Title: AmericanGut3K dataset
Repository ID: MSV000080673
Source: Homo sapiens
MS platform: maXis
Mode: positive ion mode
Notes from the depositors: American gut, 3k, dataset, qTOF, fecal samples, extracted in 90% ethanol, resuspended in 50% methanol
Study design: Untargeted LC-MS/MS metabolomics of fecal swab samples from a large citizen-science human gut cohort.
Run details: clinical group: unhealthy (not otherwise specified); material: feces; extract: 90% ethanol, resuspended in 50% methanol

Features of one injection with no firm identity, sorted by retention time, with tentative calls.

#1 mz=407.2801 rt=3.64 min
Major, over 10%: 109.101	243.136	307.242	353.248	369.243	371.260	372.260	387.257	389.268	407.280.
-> Composition C24H39O5+; not identified further. A better scan would help confirm this.

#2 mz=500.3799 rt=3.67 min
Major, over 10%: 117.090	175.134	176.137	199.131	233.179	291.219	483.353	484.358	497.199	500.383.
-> Losses from the precursor: NH3 to 483.353.

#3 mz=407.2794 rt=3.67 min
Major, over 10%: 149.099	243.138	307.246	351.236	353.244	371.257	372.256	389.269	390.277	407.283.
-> Composition C24H39O5+; not identified further.

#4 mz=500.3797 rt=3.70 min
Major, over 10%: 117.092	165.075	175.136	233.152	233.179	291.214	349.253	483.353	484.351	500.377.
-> Ion formula probably C24H54NO9+. A better scan would help confirm this.

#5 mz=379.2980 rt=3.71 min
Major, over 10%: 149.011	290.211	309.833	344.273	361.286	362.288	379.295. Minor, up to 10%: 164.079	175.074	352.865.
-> Losses from the precursor: H2O to 361.286.

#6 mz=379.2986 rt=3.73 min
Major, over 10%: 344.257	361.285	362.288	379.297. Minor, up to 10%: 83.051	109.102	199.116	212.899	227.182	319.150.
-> Formula candidates: C20H44O4P+, score 0.09. By mass alone: 109.102 C8H13+.

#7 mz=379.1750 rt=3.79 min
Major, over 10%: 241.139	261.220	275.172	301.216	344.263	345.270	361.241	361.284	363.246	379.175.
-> Ion formula probably C20H27O7+. A better scan would help confirm this. Much of the strong signal is not assigned to this ion.

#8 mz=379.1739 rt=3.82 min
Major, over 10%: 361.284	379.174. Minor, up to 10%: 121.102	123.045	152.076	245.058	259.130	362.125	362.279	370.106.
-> Ion formula probably C20H27O7+. A better scan would help confirm this.

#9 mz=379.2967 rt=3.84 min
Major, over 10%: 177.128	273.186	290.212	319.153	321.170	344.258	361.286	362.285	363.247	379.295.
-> Losses from the precursor: H2O to 361.286, H2O + NH3 to 344.258.

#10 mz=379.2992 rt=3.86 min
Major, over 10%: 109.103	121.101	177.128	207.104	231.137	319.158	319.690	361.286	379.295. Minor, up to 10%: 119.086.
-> By mass alone: 121.101 C9H13+, 119.086 C9H11+.

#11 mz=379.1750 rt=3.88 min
Major, over 10%: 121.102 [C9H13+]	175.076	177.128	207.098	237.148 [C14H21O3+ loss of C6H6O4]	241.142 [C13H21O4+ loss of C7H6O3]	301.164	319.155 [C18H23O5+ loss of C2H4O2]	361.288	379.174 [C20H27O7+ precursor].
-> Ion formula probably C20H27O7+.

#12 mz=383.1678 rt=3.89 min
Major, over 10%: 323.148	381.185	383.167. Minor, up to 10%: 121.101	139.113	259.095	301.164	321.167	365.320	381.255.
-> Composition C17H28NaO8+; not identified further. A better scan would help confirm this.

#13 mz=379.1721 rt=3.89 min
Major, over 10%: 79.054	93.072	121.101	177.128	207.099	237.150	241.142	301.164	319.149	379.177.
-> Ion formula probably C20H27O7+. A better scan would help confirm this.

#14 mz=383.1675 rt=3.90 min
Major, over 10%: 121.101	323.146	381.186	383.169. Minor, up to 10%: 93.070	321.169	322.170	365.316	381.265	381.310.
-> Ion formula probably C17H28NaO8+.

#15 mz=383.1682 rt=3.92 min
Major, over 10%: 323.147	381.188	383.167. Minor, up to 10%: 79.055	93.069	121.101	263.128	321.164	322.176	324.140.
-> Likely formula C17H28O8 ([M+Na]+, ion C17H28NaO8+).

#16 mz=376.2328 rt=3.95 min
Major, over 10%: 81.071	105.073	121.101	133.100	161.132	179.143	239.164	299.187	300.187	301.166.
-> By mass alone: 161.132 C12H17+, 121.101 C9H13+.

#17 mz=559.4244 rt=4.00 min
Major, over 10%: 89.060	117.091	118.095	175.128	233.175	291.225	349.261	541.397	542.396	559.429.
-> Losses from the precursor: NH3 to 542.396. By mass alone: 117.091 C6H13O2+, 89.060 C4H9O2+.

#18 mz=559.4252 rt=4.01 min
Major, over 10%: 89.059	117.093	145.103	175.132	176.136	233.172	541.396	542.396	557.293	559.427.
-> Losses from the precursor: NH3 to 542.396. By mass alone: 89.059 C4H9O2+.

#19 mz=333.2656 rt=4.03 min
Major, over 10%: 81.071 [C6H9+]	113.097	121.103	123.116 [C9H15+]	139.108	165.129	279.231 [C18H31O2+ loss of 3 H2O]	291.101	297.238	331.208.
-> Likely formula C18H36O5 ([M+H]+, ion C18H37O5+). A better scan would help confirm this.

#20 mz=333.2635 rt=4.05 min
Major, over 10%: 95.087	113.095 [C7H13O+]	127.112 [C8H15O+]	279.233 [C18H31O2+ loss of 3 H2O]	280.237. Minor, up to 10%: 139.111 [C9H15O+ loss of C9H22O4]	193.121	203.130	217.148	297.239.
-> Likely formula C18H36O5 ([M+H]+, ion C18H37O5+). A better scan would help confirm this.

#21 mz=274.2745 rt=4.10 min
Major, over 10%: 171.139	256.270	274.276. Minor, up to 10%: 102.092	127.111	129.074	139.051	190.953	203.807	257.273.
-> By mass alone: 102.092 C5H12NO+.

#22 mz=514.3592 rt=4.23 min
Major, over 10%: 171.138 [C10H19O2+]	172.142	497.332 [C24H49O10+ loss of NH3]	514.359 [C24H52NO10+ precursor]. Minor, up to 10%: 89.060	133.086	498.336.
-> [M+NH4]+ of C24H48O10; a weak lead is CCCCCCCC(=O)OCCOCCOCCOCCOCCOCCOCCOCCO or something close to it. Class: Fatty Acyls.
Candidates for C24H48O10 [M+NH4]+, with the chance of each: CCCCCCCC(=O)OCCOCCOCCOCCOCCOCCOCCOCCO, p=42%; CCCCC(CC)C(=O)OCCOCCOCCOCCOCCOCCOCCOCCO, p=23%; none of these, p=35%

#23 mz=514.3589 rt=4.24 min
Major, over 10%: 171.138 [C10H19O2+]	172.141	497.332 [C24H49O10+ loss of NH3]	514.359 [C24H52NO10+ precursor]. Minor, up to 10%: 89.060 [C4H9O2+]	133.086	498.337.
-> [M+NH4]+ of C24H48O10; a weak lead is CCCCCCCC(=O)OCCOCCOCCOCCOCCOCCOCCOCCO or something close to it.
Candidates for C24H48O10 [M+NH4]+, with the chance of each: CCCCCCCC(=O)OCCOCCOCCOCCOCCOCCOCCOCCO, p=42%; CCCCC(CC)C(=O)OCCOCCOCCOCCOCCOCCOCCOCCO, p=23%; none of these, p=35%

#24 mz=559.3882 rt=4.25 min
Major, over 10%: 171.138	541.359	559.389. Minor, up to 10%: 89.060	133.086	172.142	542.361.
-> By mass alone: 171.138 C10H19O2+, 89.060 C4H9O2+.

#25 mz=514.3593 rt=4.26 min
Major, over 10%: 171.138 [C10H19O2+]	172.142	497.332 [C24H49O10+ loss of NH3]	514.359 [C24H52NO10+ precursor]. Minor, up to 10%: 89.060	133.086	498.337.
-> [M+NH4]+ of C24H48O10; a weak lead is CCCCCCCC(=O)OCCOCCOCCOCCOCCOCCOCCOCCO or something close to it.
Candidates for C24H48O10 [M+NH4]+, with the chance of each: CCCCCCCC(=O)OCCOCCOCCOCCOCCOCCOCCOCCO, p=42%; CCCCC(CC)C(=O)OCCOCCOCCOCCOCCOCCOCCOCCO, p=23%; none of these, p=35%

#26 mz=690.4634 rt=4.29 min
Major, over 10%: 171.138 [C10H19O2+ from *CCOC(=O)CCCCCCC]	172.142	690.464 [C32H68NO14+ precursor]. Minor, up to 10%: 89.059 [C4H9O2+ from *CCOCCO]	133.086	673.437 [C32H65O14+ loss of NH3]	674.441.
-> [M+NH4]+ of C32H64O14, probably CCCCCCCC(=O)OCCOCCOCCOCCOCCOCCOCCOCCOCCOCCOCCOCCO. Class: Fatty Acyls.
Candidates for C32H64O14 [M+NH4]+, with the chance of each: CCCCCCCC(=O)OCCOCCOCCOCCOCCOCCOCCOCCOCCOCCOCCOCCO, p=78%; none of these, p=22%

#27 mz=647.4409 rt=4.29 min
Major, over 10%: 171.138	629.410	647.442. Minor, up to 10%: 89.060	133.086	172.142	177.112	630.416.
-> Formula candidates: C40H59N2O5+, score 0.33. By mass alone: 171.138 C10H19O2+, 89.060 C4H9O2+.

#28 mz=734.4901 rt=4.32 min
Major, over 10%: 171.138 [C10H19O2+ from *CCOC(=O)CCCCCCC]	717.464 [C34H69O15+ loss of NH3]	734.490 [C34H72NO15+ precursor]. Minor, up to 10%: 89.060 [C4H9O2+ from *CCOCCO]	133.085	172.142	177.113	718.466.
-> [M+NH4]+ of C34H68O15, probably CCCCCCCC(=O)OCCOCCOCCOCCOCCOCCOCCOCCOCCOCCOCCOCCOCCO. Class: Fatty Acyls.
Candidates for C34H68O15 [M+NH4]+, with the chance of each: CCCCCCCC(=O)OCCOCCOCCOCCOCCOCCOCCOCCOCCOCCOCCOCCOCCO, p=74%; CCCCC(CC)C(=O)OCCOCCOCCOCCOCCOCCOCCOCCOCCOCCOCCOCCOCCO, p=4%; none of these, p=22%

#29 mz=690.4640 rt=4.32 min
Major, over 10%: 171.138 [C10H19O2+ from *CCOC(=O)CCCCCCC]	172.141	673.437 [C32H65O14+ loss of NH3]	690.464 [C32H68NO14+ precursor]. Minor, up to 10%: 89.059 [C4H9O2+ from *CCOCCO]	133.085	177.112	674.435.
-> [M+NH4]+ of C32H64O14, probably CCCCCCCC(=O)OCCOCCOCCOCCOCCOCCOCCOCCOCCOCCOCCOCCO. Class: Fatty Acyls.
Candidates for C32H64O14 [M+NH4]+, with the chance of each: CCCCCCCC(=O)OCCOCCOCCOCCOCCOCCOCCOCCOCCOCCOCCOCCO, p=78%; none of these, p=22%

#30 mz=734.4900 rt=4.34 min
Major, over 10%: 171.138 [C10H19O2+ from *CCOC(=O)CCCCCCC]	734.492 [C34H72NO15+ precursor]. Minor, up to 10%: 89.060 [C4H9O2+ from *CCOCCO]	133.084	172.142	177.114	343.130	717.460 [C34H69O15+ loss of NH3]	718.469.
-> [M+NH4]+ of C34H68O15, probably CCCCCCCC(=O)OCCOCCOCCOCCOCCOCCOCCOCCOCCOCCOCCOCCOCCO. Class: Fatty Acyls.
Candidates for C34H68O15 [M+NH4]+, with the chance of each: CCCCCCCC(=O)OCCOCCOCCOCCOCCOCCOCCOCCOCCOCCOCCOCCOCCO, p=74%; CCCCC(CC)C(=O)OCCOCCOCCOCCOCCOCCOCCOCCOCCOCCOCCOCCOCCO, p=4%; none of these, p=22%
